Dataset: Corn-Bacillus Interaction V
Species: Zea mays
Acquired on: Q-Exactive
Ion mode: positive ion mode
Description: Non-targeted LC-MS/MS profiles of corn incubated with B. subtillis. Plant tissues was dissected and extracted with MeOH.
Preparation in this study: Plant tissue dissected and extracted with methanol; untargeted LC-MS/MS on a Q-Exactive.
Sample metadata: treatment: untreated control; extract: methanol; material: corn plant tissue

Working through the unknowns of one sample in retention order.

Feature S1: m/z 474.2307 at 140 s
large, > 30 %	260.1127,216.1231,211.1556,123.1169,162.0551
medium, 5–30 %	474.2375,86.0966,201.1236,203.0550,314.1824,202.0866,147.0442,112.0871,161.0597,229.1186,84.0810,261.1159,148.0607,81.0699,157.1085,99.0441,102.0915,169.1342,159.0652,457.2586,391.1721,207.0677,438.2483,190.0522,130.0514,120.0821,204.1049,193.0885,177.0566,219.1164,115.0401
Fragments with one fitting formula: 123.1169 C9H15+, 86.0966 C5H12N+, 84.0810 C5H10N+. Often a marker: 86.0966 (leucine or isoleucine immonium); isomers are possible.

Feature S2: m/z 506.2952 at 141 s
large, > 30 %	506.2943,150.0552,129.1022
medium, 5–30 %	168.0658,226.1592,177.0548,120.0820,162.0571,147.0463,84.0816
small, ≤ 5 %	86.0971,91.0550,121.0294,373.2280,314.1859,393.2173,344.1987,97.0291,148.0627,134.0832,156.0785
C23H41N5NaO6+; most likely C23H41N5O6 as [M+Na]+. No structure assigned. Another ion of the same compound would help confirm this. Estimated probability 0.87.

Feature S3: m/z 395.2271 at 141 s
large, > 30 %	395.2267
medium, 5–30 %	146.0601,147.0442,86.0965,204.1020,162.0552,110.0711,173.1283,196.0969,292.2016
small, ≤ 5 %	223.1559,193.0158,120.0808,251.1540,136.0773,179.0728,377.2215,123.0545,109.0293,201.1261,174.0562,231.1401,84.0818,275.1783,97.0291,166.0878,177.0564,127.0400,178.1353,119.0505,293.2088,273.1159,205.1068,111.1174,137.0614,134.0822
C17H32N4NaO5+; most likely C17H32N4O5 as [M+Na]+. No structure assigned. Another ion of the same compound would help confirm this. Estimated probability 0.75.

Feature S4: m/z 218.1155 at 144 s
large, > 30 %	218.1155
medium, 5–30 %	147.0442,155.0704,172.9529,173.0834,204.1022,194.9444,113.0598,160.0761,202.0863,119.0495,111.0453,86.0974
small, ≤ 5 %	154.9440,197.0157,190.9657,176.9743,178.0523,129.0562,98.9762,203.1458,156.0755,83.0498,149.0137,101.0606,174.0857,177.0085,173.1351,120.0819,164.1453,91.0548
Best ion formula, uncertain: C11H17NNaO2+. A better scan would help confirm this.

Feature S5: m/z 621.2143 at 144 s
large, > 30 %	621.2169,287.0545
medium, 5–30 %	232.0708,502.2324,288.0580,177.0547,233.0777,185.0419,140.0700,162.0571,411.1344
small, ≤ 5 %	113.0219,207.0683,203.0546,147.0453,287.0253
Fragments: 287.0253 C7H11O12+, 233.0777 C11H14NaO4+, 203.0546 C8H11O6+, 185.0419 C6H10NaO5+, 177.0547 C10H9O3+, 113.0219 C3H6NaO3+. C28H38NaO14+; most likely C28H38O14 as [M+Na]+. No structure assigned. Estimated probability 0.95.
Candidates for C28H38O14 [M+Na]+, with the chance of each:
- COc1cc(C(O)C(COC2OC(CO)C(O)C(O)C2O)Oc2c(OC)cc(CC=CO)cc2OC)cc(OC)c1O, p=10%
- COc1cc(C(OC2OC(CO)C(O)C(O)C2O)C(CO)Oc2c(OC)cc(C=CCO)cc2OC)cc(OC)c1O, p=9%
- COc1cc(C=CCO)cc(OC)c1OC(CO)C(O)c1cc(OC)c(OC2OC(CO)C(O)C(O)C2O)c(OC)c1, p=4%
- none of these, p=77%

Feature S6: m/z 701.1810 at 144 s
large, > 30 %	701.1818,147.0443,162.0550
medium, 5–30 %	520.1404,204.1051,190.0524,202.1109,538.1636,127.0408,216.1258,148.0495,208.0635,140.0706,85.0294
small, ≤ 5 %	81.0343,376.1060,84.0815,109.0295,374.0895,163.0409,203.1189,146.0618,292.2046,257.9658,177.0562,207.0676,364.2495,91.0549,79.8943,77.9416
Fragments with one fitting formula: 85.0294 C4H5O2+, 84.0815 C5H10N+, 81.0343 C5H5O+. Formula candidates: C43H24F3N4O3+ (100% of fragment height).

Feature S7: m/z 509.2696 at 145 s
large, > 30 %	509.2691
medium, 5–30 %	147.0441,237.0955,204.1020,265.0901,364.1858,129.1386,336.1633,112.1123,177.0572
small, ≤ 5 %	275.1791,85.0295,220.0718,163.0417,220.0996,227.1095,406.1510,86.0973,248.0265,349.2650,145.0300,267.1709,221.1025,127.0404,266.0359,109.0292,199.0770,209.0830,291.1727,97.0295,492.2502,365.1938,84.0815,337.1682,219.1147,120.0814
Fragments with one fitting formula: 129.1386 C7H17N2+, 112.1123 C7H14N+, 86.0973 C5H12N+. Formula candidates: C26H41N2O6S+ (89% of fragment height).

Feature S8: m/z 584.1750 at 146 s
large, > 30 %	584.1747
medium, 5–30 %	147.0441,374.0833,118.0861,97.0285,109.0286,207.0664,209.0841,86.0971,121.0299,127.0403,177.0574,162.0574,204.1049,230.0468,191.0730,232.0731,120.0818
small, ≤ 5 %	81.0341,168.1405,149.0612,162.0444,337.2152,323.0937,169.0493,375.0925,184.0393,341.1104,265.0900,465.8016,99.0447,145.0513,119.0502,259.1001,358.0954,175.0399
Fragments with one fitting formula: 120.0818 C8H10N+, 118.0861 C5H12NO2+, 86.0971 C5H12N+. Often a marker: 120.0818 (phenylalanine immonium), 86.0971 (leucine or isoleucine immonium); isomers are possible.

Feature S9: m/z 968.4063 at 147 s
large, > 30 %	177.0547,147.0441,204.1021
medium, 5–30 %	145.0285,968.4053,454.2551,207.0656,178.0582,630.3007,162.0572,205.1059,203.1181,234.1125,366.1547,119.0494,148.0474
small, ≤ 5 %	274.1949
Fragment formulas: 177.0547 C10H9O3+, 147.0441 C9H7O2+. Best ion formula, uncertain: C48H62N3O18+. Estimated probability 0.56.

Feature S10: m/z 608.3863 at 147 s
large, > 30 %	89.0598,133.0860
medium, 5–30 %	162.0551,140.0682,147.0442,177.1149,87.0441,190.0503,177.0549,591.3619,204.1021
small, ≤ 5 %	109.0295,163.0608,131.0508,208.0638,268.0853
Best ion formula, uncertain: C26H58NO14+. A better scan would help confirm this. Estimated probability 0.78.

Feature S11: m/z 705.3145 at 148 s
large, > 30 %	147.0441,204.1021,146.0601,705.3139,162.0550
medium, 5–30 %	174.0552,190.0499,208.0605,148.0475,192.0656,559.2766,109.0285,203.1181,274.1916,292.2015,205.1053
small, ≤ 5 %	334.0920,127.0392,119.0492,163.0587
Formula candidates: C38H49N4O5S2+ (100% of fragment height). The first would be C38H48N4O5S2 as [M+H]+.

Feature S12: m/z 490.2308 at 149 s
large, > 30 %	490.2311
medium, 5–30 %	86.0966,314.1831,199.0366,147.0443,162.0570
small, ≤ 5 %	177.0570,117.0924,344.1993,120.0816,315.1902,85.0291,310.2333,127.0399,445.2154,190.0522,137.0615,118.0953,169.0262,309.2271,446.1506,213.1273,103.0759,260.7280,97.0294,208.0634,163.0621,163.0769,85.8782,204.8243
Tentatively COc1cc(C=CC(=O)NCCCN(CCCCN)C(=O)C=Cc2ccc(O)cc2)ccc1O or a related isomer (C26H33N3O5, [M+Na]+). Estimated probability 0.51.
Candidates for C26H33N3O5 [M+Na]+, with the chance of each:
- COc1cc(C=CC(=O)N(CCCCN)CCCNC(=O)C=Cc2ccc(O)cc2)ccc1O, p=8%
- COc1cc(C=CC(=O)N(CCCN)CCCCNC(=O)C=Cc2ccc(O)cc2)ccc1O, p=6%
- COc1cc(C=CC(=O)N(CCCCNCCCN)C(=O)C=Cc2ccc(O)cc2)ccc1O (in silico), p=5%
- COc1cc(C=CC(=O)NCCCCN(CCCN)C(=O)C=Cc2ccc(O)cc2)ccc1O, p=4%
- COc1cc(C=CC(=O)NCCCN(CCCCN)C(=O)C=Cc2ccc(O)cc2)ccc1O, p=4%
- none of these, p=73%

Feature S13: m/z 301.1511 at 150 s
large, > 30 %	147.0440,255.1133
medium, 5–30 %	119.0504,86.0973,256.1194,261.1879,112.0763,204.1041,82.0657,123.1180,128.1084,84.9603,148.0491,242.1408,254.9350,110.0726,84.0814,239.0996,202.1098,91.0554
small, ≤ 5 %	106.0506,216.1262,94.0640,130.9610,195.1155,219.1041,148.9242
Fragments with one fitting formula: 112.0763 C6H10NO+, 86.0973 C5H12N+, 82.0657 C5H8N+. Often a marker: 86.0973 (leucine or isoleucine immonium); isomers are possible.

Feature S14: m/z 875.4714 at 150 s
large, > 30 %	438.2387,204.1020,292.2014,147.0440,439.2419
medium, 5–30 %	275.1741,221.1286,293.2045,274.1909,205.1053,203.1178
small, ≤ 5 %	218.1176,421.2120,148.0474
Best ion formula, uncertain: C50H63N6O8+. Estimated probability 0.67.

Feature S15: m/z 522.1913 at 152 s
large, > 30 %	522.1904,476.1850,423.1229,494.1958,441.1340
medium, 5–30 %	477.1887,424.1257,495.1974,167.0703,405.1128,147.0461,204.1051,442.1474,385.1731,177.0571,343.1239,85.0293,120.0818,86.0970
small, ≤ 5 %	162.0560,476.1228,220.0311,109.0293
Mass differences fit CO to 494.1958, CH2O2 to 476.1850. Fragments with one fitting formula: 120.0818 C8H10N+, 86.0970 C5H12N+, 85.0293 C4H5O2+.
